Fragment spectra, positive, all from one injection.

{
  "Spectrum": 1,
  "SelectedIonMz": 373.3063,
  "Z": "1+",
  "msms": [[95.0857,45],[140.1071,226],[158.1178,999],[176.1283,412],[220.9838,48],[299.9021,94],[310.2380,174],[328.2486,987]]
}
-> Ion formula probably C20H41N2O4+. Elutes at 528 s.
Peak formulas, by exact mass: 95.0857 C7H11+; 140.1071 C8H14NO+; 158.1178 C8H16NO2+; 176.1283 C8H18NO3+; 310.2380 C18H32NO3+ loss of C2H9NO; 328.2486 C18H34NO4+ loss of C2H7N

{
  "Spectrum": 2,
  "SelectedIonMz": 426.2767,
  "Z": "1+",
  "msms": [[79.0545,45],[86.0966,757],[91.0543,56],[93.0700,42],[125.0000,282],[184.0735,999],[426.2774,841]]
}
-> Ion formula probably C23H41NO4P+. Elutes at 540 s.
Peak formulas, by exact mass: 79.0545 C6H7+; 86.0966 C5H12N+; 91.0543 C7H7+; 93.0700 C7H9+; 125.0000 C2H6O4P+; 184.0735 C5H15NO4P+; 426.2774 precursor

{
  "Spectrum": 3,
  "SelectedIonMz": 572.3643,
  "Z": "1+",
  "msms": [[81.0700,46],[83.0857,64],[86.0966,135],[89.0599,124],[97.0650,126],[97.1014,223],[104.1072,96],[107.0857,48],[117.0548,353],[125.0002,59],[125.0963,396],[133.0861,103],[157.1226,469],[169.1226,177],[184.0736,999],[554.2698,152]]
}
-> Low-mass fragments fit 169.1226 C10H17O2+, 157.1226 C9H17O2+, 125.0963 C8H13O+, 117.0548 C5H9O3+, 104.1072 C5H14NO+, 97.1014 C7H13+, 97.0650 C6H9O+, 89.0599 C4H9O2+, 86.0966 C5H12N+, 83.0857 C6H11+. Elutes at 543 s.

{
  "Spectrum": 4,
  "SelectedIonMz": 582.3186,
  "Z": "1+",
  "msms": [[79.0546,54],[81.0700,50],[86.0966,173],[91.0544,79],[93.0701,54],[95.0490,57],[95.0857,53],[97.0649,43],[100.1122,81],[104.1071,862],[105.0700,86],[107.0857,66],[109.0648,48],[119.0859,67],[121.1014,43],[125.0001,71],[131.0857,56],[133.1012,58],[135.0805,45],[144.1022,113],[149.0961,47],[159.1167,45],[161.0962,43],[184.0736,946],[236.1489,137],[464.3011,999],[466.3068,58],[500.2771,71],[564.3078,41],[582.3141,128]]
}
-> Ranked ion formulas (unconfirmed): C30H49NO8P+ 0.79. The first would be C30H48NO8P as [M+H]+. Assuming C30H49NO8P+: fragment formulas: 564.3078 C30H47NO7P+, 500.2771 C25H43NO7P+, 236.1489 C10H22NO5+, 184.0736 C5H15NO4P+, 161.0962 C11H13O+, 159.1167 C12H15+, 149.0961 C10H13O+, 144.1022 C7H14NO2+, 135.0805 C9H11O+, 131.0857 C10H11+, 125.0001 C2H6O4P+, 119.0859 C9H11+, 109.0648 C7H9O+, 107.0857 C8H11+, 105.0700 C8H9+, 104.1071 C5H14NO+, 100.1122 C6H14N+, 97.0649 C6H9O+, 95.0857 C7H11+, 95.0490 C6H7O+, 93.0701 C7H9+, 91.0544 C7H7+, 86.0966 C5H12N+, 81.0700 C6H9+, 79.0546 C6H7+. Elutes at 544 s.

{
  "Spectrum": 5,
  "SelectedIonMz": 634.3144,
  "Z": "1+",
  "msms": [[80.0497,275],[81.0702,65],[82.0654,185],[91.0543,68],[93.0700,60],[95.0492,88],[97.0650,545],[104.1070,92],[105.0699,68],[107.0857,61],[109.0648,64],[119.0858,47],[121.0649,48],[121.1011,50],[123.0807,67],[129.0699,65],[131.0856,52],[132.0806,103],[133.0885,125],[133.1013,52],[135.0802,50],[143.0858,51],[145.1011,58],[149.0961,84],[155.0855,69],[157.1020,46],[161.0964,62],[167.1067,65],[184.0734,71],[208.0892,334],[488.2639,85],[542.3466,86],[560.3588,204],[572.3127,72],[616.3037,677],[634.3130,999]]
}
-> Neutral losses: H2O to 616.3037. Ranked ion formulas (unconfirmed): C33H49NO9P+ 0.83. The first would be C33H48NO9P as [M+H]+. Assuming C33H49NO9P+: main product ions: 616.3037 C33H47NO8P+, 572.3127 C32H47NO6P+, 184.0734 C5H15NO4P+, 167.1067 C10H15O2+, 161.0964 C11H13O+, 157.1020 C12H13+, 155.0855 C12H11+, 149.0961 C10H13O+, 143.0858 C11H11+, 135.0802 C9H11O+, 132.0806 C9H10N+, 131.0856 C10H11+, 129.0699 C10H9+, 123.0807 C8H11O+, 121.0649 C8H9O+, 119.0858 C9H11+, 109.0648 C7H9O+, 107.0857 C8H11+, 105.0699 C8H9+, 104.1070 C5H14NO+, 97.0650 C6H9O+, 95.0492 C6H7O+, 93.0700 C7H9+, 91.0543 C7H7+, 82.0654 C5H8N+, 81.0702 C6H9+, 80.0497 C5H6N+. Elutes at 546 s.

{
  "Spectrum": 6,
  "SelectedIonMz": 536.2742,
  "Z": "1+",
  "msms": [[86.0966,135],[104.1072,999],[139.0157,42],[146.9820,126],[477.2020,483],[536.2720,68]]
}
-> A weak lead: LPC 18:5, C26H44NO7P, [M+Na]+. Elutes at 552 s.
Peak formulas, by exact mass: 86.0966 C5H12N+; 104.1072 C5H14NO+; 146.9820 C2H5NaO4P+; 477.2020 C23H35NaO7P+ loss of C3H9N; 536.2720 precursor

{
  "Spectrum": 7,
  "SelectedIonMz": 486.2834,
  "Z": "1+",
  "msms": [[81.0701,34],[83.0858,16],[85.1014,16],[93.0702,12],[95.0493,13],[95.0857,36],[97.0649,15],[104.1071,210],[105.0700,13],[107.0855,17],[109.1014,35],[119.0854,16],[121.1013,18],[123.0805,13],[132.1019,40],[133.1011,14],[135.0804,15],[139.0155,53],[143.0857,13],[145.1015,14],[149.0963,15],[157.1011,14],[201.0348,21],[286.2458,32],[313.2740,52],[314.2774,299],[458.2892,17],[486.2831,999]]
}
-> Likely formula C26H41NO6 ([M+Na]+, ion C26H41NNaO6+). Another ion of the same compound would help confirm this. Elutes at 563 s.
Peak formulas, by exact mass: 81.0701 C6H9+; 83.0858 C6H11+; 85.1014 C6H13+; 93.0702 C7H9+; 95.0493 C6H7O+; 95.0857 C7H11+; 97.0649 C6H9O+; 104.1071 C5H14NO+; 105.0700 C8H9+; 107.0855 C8H11+; 109.1014 C8H13+; 119.0854 C9H11+; 123.0805 C8H11O+; 132.1019 C6H14NO2+; 135.0804 C9H11O+; 143.0857 C11H11+; 149.0963 C10H13O+; 157.1011 C12H13+; 313.2740 C19H37O3+; 458.2892 C25H41NNaO5+ loss of CO; 486.2831 precursor

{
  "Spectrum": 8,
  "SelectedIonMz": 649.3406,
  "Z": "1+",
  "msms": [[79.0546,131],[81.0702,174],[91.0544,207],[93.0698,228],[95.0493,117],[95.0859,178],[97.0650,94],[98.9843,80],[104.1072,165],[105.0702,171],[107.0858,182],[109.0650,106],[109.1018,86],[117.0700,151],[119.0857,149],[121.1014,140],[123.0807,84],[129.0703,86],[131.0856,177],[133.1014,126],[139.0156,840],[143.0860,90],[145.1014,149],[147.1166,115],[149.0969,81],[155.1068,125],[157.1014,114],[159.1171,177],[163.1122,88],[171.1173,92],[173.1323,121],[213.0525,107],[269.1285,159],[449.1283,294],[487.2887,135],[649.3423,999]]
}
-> Ion formula probably C29H54NaO14+. Elutes at 566 s.
Peak formulas, by exact mass: 79.0546 C6H7+; 81.0702 C6H9+; 91.0544 C7H7+; 93.0698 C7H9+; 95.0493 C6H7O+; 95.0859 C7H11+; 97.0650 C6H9O+; 105.0702 C8H9+; 107.0858 C8H11+; 109.0650 C7H9O+; 109.1018 C8H13+; 117.0700 C9H9+; 119.0857 C9H11+; 123.0807 C8H11O+; 129.0703 C10H9+; 131.0856 C10H11+; 143.0860 C11H11+; 147.1166 C11H15+; 149.0969 C10H13O+; 155.1068 C9H15O2+; 157.1014 C12H13+; 159.1171 C12H15+; 163.1122 C11H15O+; 171.1173 C13H15+; 173.1323 C13H17+; 449.1283 C16H26NaO13+; 487.2887 C23H44NaO9+; 649.3423 precursor

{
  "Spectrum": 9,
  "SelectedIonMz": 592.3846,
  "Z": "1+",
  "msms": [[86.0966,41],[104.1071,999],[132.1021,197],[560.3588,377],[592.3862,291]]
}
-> Neutral losses: CH4O to 560.3588. Low-mass fragments fit 132.1021 C6H14NO2+, 104.1071 C5H14NO+. Ranked ion formulas (unconfirmed): C33H54NO8+ 0.86. Elutes at 573 s.

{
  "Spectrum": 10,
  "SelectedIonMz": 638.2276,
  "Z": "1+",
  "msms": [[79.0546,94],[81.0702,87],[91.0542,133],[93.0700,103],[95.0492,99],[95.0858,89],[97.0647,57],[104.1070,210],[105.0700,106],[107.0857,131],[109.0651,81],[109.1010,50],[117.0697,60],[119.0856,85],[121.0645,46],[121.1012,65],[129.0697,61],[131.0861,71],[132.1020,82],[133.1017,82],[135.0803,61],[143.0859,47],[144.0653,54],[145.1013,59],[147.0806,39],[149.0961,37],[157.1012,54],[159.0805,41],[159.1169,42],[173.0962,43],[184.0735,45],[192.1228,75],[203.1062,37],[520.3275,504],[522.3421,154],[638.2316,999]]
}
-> Low-mass fragments fit 159.1169 C12H15+, 157.1012 C12H13+, 149.0961 C10H13O+, 144.0653 C6H10NO3+, 143.0859 C11H11+, 135.0803 C9H11O+, 132.1020 C6H14NO2+, 131.0861 C10H11+, 129.0697 C10H9+, 121.0645 C8H9O+, 119.0856 C9H11+, 117.0697 C9H9+, 109.1010 C8H13+, 109.0651 C7H9O+, 107.0857 C8H11+, 105.0700 C8H9+, 104.1070 C5H14NO+, 97.0647 C6H9O+, 95.0858 C7H11+, 95.0492 C6H7O+, 93.0700 C7H9+, 91.0542 C7H7+, 81.0702 C6H9+, 79.0546 C6H7+. Elutes at 574 s.

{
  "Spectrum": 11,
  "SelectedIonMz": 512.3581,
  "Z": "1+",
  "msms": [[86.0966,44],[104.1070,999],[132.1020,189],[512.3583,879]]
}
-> [M+H]+ of C28H49NO7; probably LDGCC 18:3, CCC=CCC=CCC=CCCCCCCCC(=O)OCC(O)COC(OCC[N+](C)(C)C)C(=O)[O-] or a near isomer. Likely class: Fatty Acyls. Elutes at 574 s.
Peak formulas, by exact mass: 86.0966 C5H12N+; 104.1070 C5H14NO+; 132.1020 C6H14NO2+; 512.3583 precursor
Structure candidates for C28H49NO7 [M+H]+, most likely first: LDGCC 18:3, CCC=CCC=CCC=CCCCCCCCC(=O)OCC(O)COC(OCC[N+](C)(C)C)C(=O)[O-] 73%; not listed 27%

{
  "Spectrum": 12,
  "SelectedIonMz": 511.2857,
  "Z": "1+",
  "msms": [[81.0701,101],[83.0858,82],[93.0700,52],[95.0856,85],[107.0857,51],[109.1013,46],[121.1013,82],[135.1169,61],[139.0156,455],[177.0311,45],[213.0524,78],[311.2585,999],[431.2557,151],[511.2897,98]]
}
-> Low-mass fragments fit 135.1169 C10H15+, 107.0857 C8H11+, 95.0856 C7H11+, 93.0700 C7H9+, 83.0858 C6H11+, 81.0701 C6H9+. Elutes at 581 s.

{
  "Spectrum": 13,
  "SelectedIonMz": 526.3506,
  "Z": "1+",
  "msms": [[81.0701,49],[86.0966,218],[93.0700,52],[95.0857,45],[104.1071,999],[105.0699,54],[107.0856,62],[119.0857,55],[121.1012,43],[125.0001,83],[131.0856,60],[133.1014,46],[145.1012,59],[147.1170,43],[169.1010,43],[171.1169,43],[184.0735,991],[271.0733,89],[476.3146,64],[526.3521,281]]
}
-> A weak lead: LPC 17:0;O, C25H52NO8P, [M+H]+. Elutes at 593 s.
Peak formulas, by exact mass: 81.0701 C6H9+; 86.0966 C5H12N+; 93.0700 C7H9+; 95.0857 C7H11+; 104.1071 C5H14NO+; 105.0699 C8H9+; 107.0856 C8H11+; 119.0857 C9H11+; 125.0001 C2H6O4P+; 131.0856 C10H11+; 147.1170 C11H15+; 169.1010 C13H13+; 171.1169 C13H15+; 184.0735 C5H15NO4P+; 271.0733 C12H16O5P+; 476.3146 C24H47NO6P+ loss of CH6O2; 526.3521 precursor

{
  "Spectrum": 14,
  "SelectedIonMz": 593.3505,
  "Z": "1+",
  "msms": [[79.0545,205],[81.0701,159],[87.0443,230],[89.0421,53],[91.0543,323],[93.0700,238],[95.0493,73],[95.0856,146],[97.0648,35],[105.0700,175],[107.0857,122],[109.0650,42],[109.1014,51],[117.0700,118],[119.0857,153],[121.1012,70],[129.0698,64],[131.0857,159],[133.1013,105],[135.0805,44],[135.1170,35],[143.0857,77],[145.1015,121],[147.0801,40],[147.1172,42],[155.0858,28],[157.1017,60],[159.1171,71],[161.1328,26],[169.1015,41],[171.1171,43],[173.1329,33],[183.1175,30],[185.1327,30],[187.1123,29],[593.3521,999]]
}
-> Low-mass fragments fit 173.1329 C13H17+, 171.1171 C13H15+, 169.1015 C13H13+, 161.1328 C12H17+, 159.1171 C12H15+, 157.1017 C12H13+, 155.0858 C12H11+, 147.1172 C11H15+, 147.0801 C10H11O+, 143.0857 C11H11+, 135.1170 C10H15+, 135.0805 C9H11O+, 131.0857 C10H11+, 129.0698 C10H9+, 119.0857 C9H11+, 117.0700 C9H9+, 109.1014 C8H13+, 109.0650 C7H9O+, 107.0857 C8H11+, 105.0700 C8H9+, 97.0648 C6H9O+, 95.0856 C7H11+, 95.0493 C6H7O+, 93.0700 C7H9+, 91.0543 C7H7+, 87.0443 C4H7O2+, 81.0701 C6H9+, 79.0545 C6H7+. Ranked ion formulas (unconfirmed): C33H53O7S+ 0.09. Elutes at 597 s.

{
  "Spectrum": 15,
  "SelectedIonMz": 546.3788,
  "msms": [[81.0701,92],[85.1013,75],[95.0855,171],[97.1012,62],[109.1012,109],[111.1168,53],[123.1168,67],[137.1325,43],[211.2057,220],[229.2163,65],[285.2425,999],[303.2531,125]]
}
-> Ion formula probably C32H52NO6+. This scan alone may not settle the call. Elutes at 601 s.
Peak formulas, by exact mass: 81.0701 C6H9+; 85.1013 C6H13+; 95.0855 C7H11+; 97.1012 C7H13+; 109.1012 C8H13+; 111.1168 C8H15+; 123.1168 C9H15+; 137.1325 C10H17+; 211.2057 C14H27O+; 229.2163 C14H29O2+; 285.2425 C17H33O3+; 303.2531 C17H35O4+

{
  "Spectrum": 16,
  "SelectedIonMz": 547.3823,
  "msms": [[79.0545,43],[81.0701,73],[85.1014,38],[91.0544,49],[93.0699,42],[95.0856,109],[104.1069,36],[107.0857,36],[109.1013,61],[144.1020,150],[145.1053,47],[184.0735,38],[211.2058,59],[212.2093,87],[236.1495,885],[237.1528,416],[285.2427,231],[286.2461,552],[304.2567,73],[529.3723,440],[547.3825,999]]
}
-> Ion formula probably C32H52NO6+. What was isolated is the M+1 isotope of that ion. Elutes at 604 s.

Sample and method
Source given for the study: Ocean Environmental Samples
Acquired on: Q Exactive
This injection: method: Q Exactive
Title: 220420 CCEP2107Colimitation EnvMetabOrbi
